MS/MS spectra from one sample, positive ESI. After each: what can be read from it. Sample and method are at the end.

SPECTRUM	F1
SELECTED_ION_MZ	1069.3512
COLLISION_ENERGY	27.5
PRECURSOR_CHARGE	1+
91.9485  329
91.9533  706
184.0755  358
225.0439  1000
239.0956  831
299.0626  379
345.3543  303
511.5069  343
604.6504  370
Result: Reads as siloxane background ion. This scan alone may not settle the call. Confidence 0.93. Retention time: 18.3 min.

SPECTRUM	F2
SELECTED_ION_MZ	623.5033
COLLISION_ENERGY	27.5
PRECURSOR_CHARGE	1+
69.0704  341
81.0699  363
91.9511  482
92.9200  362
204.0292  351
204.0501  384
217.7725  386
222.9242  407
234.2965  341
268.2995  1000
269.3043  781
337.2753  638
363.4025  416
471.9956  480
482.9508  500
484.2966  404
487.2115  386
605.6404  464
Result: Tentative composition C39H68NaO4+. This ion alone may not settle the call. Much of the strong signal is not assigned to this ion. Retention time: 18.3 min.

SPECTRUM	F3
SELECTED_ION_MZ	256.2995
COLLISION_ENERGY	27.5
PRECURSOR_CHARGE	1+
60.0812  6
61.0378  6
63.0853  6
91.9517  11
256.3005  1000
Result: Tentative composition C17H38N+. Retention time: 18.3 min.

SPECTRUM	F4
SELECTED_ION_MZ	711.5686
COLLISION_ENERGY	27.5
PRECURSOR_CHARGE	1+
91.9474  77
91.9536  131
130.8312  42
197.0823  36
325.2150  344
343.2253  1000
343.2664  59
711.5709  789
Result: Ranked ion formulas (unconfirmed): C42H80O6P+ 0.55. Top candidate: [M+H]+ of C42H79O6P. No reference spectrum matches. Retention time: 18.4 min.

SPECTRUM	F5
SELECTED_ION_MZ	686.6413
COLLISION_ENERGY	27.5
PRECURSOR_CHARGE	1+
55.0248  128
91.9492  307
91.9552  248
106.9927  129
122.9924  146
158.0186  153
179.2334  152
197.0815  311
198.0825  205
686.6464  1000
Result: Tentative composition C43H85NNaO3+. This ion alone may not settle the call. Retention time: 18.4 min.

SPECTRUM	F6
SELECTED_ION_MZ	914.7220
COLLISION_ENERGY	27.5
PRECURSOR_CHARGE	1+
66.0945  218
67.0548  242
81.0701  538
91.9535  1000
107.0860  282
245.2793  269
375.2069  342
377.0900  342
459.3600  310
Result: Tentative composition C59H96NO6+. Retention time: 18.4 min.

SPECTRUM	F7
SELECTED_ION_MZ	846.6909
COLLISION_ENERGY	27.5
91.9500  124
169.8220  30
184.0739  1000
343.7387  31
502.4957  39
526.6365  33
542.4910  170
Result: Ion C48H97NO8P+, likely [M+H]+ of C48H96NO8P; structure open. Class: Glycerophospholipids. Confidence 0.82. The spectrum may be mixed. Retention time: 18.4 min.
Annotated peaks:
- 184.0739 C5H15NO4P+

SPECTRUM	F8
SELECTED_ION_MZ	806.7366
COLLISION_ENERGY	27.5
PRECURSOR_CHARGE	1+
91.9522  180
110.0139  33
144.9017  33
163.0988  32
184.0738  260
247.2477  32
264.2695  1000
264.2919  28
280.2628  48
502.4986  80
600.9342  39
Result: Tentative composition C54H96NO3+. Confidence 0.50. Retention time: 18.4 min.
Annotated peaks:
- 502.4986 C34H64NO+
- 280.2628 C18H34NO+
- 264.2695 C18H34N+

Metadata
Organism or sample type: Mus musculus
Acquired on: Thermo Q Exactive Orbitrap
Run details: medium: high-fat diet; treatment: vehicle; material: blood plasma; sample source: Plasma; diet: HFD; chromatography: Reversed phase; Thermo Acclaim C30 (150 x 2.1mm,3um)
Project: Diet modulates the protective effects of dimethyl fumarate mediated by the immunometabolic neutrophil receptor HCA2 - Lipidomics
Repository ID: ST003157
